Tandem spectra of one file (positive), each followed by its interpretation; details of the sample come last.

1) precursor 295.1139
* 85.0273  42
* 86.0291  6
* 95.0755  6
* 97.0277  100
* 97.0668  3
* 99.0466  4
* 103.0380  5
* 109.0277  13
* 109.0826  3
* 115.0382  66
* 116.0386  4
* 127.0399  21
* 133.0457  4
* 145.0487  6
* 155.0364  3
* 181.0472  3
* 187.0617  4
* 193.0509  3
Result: Tentative composition C10H19N2O8+. RT 2.3 min.
Ranked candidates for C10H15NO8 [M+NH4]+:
0.40 O=C1CCC(=O)N1OC1OC(CO)C(O)C(O)C1O
0.05 N#CC(CC(=O)O)OC1OC(CO)C(O)C(O)C1O (in silico)
0.55 something else
Fragment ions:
85.0273 C4H5O2+
97.0277 C5H5O2+
103.0380 C4H7O3+
109.0277 C6H5O2+
115.0382 C5H7O3+
127.0399 C6H7O3+
145.0487 C6H9O4+
187.0617 C8H11O5+

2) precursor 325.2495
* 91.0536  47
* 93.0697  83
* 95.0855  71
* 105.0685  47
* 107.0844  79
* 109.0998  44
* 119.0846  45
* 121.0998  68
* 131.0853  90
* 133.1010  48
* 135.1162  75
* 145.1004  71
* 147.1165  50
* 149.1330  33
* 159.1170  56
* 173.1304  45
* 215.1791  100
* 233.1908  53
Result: Tentative composition C21H34NaO+. This ion alone may not settle the call. RT 4.3 min.
Fragment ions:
93.0697 C7H9+
95.0855 C7H11+
131.0853 C10H11+
133.1010 C10H13+
147.1165 C11H15+
149.1330 C11H17+
159.1170 C12H15+
233.1908 C16H25O+ (C5H9Na lost)

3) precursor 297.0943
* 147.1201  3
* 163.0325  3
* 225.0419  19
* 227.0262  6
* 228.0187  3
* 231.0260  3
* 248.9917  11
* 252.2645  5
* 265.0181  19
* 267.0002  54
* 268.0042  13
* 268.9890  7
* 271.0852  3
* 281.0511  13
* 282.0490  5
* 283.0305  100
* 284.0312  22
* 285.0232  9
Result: Likely siloxane background ion. RT 5.0 min.

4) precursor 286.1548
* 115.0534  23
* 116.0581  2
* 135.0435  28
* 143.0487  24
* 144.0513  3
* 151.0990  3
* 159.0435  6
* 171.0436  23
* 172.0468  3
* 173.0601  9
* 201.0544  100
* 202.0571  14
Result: Tentative composition C16H20N3O2+. RT 4.1 min.
Fragment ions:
115.0534 C9H7+
135.0435 C8H7O2+
143.0487 C10H7O+
159.0435 C10H7O2+
171.0436 C11H7O2+
173.0601 C11H9O2+

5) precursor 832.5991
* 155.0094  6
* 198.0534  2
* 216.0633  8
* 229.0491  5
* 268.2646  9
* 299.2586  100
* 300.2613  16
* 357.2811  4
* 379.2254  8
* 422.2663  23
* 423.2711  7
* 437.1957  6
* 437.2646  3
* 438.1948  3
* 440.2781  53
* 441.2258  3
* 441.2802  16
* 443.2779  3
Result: Tentative composition C45H87NO10P+. RT 4.8 min.
Ranked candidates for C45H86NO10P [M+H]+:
0.43 CCCCCCCCC=CCCCCCCCCCCCCCC(=O)NC(COP(=O)(O)OCC(O)COC(=O)CCCCCCCCCCCCCC)C(=O)O
0.57 something else
Fragment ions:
155.0094 C3H8O5P+
268.2646 C17H34NO+
299.2586 C18H35O3+
357.2811 C24H37O2+

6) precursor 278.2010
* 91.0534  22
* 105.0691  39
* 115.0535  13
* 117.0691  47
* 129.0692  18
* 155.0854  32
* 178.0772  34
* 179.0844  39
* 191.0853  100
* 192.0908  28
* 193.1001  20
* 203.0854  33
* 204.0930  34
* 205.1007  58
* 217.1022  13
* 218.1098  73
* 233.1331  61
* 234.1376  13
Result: Probably not a sample metabolite as such: calcium adduct ion, CaC12H32NO3+. RT 3.1 min.

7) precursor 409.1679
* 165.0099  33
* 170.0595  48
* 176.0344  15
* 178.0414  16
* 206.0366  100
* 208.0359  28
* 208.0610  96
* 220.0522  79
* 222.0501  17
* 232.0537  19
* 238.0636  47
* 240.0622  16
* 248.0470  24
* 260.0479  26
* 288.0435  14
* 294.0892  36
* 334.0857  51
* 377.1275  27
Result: Likely metal adduct ion. RT 3.0 min.

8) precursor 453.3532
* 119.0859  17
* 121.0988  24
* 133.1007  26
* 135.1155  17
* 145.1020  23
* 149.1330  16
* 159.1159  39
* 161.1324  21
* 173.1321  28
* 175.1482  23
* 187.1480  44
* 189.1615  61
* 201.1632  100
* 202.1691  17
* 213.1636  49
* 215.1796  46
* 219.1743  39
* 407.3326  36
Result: Likely formula C27H48O5 ([M+H]+, ion C27H49O5+). A better scan would help confirm this. RT 4.1 min.
Fragment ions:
119.0859 C9H11+
133.1007 C10H13+
135.1155 C10H15+
145.1020 C11H13+
149.1330 C11H17+
159.1159 C12H15+
161.1324 C12H17+
173.1321 C13H17+
175.1482 C13H19+
187.1480 C14H19+
189.1615 C14H21+
201.1632 C15H21+
213.1636 C16H21+
215.1796 C16H23+
219.1743 C15H23O+

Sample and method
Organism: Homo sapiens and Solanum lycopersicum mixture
Mass spectrometer: maXis
Serum percent: 0
Material: mixture of human serum (NIST SRM 1950), human fecal extracts and tomato seedling extract
Extract: 70/30 methanol/water, SPE Oasis HLB
Title: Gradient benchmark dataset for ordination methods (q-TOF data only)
